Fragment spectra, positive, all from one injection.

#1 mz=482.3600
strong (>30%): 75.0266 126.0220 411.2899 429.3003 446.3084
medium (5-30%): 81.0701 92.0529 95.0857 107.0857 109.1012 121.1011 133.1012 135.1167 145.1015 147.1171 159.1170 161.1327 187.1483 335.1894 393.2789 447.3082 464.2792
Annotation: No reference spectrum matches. No confident formula. Small ions: 161.1327 C12H17+, 159.1170 C12H15+, 147.1171 C11H15+, 145.1015 C11H13+, 135.1167 C10H15+, 133.1012 C10H13+, 121.1011 C9H13+, 109.1012 C8H13+, 107.0857 C8H11+, 95.0857 C7H11+, 81.0701 C6H9+. tR 262 s.

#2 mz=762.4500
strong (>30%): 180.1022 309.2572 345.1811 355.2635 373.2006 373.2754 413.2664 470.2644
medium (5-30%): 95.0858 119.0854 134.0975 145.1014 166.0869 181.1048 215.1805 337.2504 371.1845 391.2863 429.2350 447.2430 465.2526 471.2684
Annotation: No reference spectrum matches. No confident formula. Small ions: 145.1014 C11H13+, 134.0975 C9H12N+, 119.0854 C9H11+, 95.0858 C7H11+. tR 283 s.

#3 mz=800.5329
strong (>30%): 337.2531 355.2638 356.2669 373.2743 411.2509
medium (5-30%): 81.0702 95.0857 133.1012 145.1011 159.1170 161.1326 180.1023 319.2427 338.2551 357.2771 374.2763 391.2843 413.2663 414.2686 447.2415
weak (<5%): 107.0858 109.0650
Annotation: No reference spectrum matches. No confident formula. Small ions: 161.1326 C12H17+, 159.1170 C12H15+, 145.1011 C11H13+, 133.1012 C10H13+, 95.0857 C7H11+, 81.0702 C6H9+. tR 277 s.

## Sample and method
Source: Rattus norvegicus
MS platform: Q Exactive
Run details: material: feces
Title: ONR RatStudy
Keywords: Sleep Deprivation
